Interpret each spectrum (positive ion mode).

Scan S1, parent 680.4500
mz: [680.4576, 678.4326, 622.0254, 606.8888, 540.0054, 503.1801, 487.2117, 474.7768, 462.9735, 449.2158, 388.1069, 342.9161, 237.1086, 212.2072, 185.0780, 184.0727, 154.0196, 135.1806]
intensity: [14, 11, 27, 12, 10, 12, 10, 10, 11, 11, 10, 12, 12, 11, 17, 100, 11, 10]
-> A weak lead: PS 28:0, C34H66NO10P, [M+H]+. Some main peaks are unassigned, so the spectrum may be mixed. Elutes at 621 s.

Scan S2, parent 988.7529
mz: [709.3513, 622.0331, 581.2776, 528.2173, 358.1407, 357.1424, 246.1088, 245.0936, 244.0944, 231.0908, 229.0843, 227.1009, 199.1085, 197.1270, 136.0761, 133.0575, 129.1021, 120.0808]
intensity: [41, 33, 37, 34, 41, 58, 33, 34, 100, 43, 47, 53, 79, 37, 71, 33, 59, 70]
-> Fragments with one fitting formula: 136.0761 C8H10NO+, 120.0808 C8H10N+. Elutes at 422 s.

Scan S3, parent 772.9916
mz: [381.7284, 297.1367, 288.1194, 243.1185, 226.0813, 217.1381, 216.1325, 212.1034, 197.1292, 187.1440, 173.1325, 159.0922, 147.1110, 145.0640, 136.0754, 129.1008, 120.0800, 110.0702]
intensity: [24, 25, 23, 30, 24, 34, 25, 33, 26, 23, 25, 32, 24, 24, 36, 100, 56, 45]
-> Fragments with one fitting formula: 173.1325 C13H17+, 147.1110 C6H15N2O2+, 120.0800 C8H10N+. Elutes at 414 s.

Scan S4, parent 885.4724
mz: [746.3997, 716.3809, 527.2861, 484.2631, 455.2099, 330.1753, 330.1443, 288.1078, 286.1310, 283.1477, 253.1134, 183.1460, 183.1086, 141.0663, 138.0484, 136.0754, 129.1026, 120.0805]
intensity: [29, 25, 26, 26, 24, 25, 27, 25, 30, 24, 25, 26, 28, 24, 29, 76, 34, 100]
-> Fragments with one fitting formula: 129.1026 C6H13N2O+, 120.0805 C8H10N+. Elutes at 462 s.

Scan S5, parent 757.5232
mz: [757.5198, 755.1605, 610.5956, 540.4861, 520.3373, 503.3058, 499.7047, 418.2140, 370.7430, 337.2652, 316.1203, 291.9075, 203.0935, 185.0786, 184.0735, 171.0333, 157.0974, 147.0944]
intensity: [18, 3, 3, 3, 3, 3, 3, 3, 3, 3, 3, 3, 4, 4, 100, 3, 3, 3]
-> Ion formula probably C42H75N2NaO6P+. (p = 0.51). Elutes at 751 s.

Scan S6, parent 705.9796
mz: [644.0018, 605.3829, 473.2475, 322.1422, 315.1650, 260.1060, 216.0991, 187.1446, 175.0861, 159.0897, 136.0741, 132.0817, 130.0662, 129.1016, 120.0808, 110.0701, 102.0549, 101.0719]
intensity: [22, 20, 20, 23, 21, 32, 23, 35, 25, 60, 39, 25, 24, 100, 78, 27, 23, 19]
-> Fragments with one fitting formula: 120.0808 C8H10N+, 102.0549 C4H8NO2+. Elutes at 345 s.

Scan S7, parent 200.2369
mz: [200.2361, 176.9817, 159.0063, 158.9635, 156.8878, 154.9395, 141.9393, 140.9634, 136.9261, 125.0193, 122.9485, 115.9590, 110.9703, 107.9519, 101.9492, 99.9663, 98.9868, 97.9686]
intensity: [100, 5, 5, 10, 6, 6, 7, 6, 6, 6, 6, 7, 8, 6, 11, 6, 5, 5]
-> Ion formula probably C13H30N+. Elutes at 380 s.

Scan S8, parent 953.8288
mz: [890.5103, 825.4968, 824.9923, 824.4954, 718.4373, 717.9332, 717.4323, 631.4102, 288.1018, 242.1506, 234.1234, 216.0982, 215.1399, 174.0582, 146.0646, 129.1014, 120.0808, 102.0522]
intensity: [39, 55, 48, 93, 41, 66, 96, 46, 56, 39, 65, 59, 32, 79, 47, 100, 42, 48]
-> Fragments with one fitting formula: 120.0808 C8H10N+. Elutes at 352 s.

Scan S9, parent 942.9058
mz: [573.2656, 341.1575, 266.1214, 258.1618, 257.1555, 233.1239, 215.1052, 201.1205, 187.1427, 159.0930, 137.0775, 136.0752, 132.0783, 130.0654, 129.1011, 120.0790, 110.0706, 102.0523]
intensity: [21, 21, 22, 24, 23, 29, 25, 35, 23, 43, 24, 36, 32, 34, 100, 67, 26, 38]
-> Fragments with one fitting formula: 130.0654 C9H8N+. Elutes at 401 s.

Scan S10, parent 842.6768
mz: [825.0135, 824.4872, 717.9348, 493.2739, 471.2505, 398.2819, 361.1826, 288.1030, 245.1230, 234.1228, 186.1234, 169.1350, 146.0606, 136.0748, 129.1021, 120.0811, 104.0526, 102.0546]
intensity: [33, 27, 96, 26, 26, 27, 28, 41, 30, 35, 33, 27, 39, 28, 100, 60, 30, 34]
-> Fragments with one fitting formula: 120.0811 C8H10N+, 102.0546 C4H8NO2+. Elutes at 370 s.

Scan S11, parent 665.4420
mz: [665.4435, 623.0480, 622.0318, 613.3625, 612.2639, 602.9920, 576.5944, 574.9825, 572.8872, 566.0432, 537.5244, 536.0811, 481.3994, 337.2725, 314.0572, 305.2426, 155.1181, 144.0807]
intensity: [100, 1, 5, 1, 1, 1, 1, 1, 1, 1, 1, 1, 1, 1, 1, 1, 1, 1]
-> Fragments with one fitting formula: 155.1181 C8H15N2O+, 144.0807 C10H10N+. Elutes at 516 s.

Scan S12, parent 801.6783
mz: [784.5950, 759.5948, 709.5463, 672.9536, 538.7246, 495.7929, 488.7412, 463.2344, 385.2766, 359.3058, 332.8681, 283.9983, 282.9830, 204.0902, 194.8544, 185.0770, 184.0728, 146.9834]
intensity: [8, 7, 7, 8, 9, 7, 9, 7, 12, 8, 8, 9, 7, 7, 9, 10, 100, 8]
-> A weak lead: SM 41:1;O2, C46H93N2O6P, [M+H]+. (p = 0.58). Elutes at 764 s.
Assigned peaks: m/z 146.9834 C4H4O4P+ | m/z 184.0728 C5H15NO4P+

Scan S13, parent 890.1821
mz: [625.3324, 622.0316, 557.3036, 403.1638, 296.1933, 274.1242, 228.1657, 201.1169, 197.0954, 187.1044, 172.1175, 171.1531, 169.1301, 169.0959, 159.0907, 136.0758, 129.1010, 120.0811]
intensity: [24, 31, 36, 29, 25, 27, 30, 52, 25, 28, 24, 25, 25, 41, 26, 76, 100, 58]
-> Fragments with one fitting formula: 172.1175 C6H14N5O+, 159.0907 C10H11N2+, 120.0811 C8H10N+. Elutes at 414 s.

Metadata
Species: Mus musculus
Instrument: maXis
Preparation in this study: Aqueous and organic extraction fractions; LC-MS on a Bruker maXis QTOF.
Sample: extract: aqueous
Data set: Mouse dataset
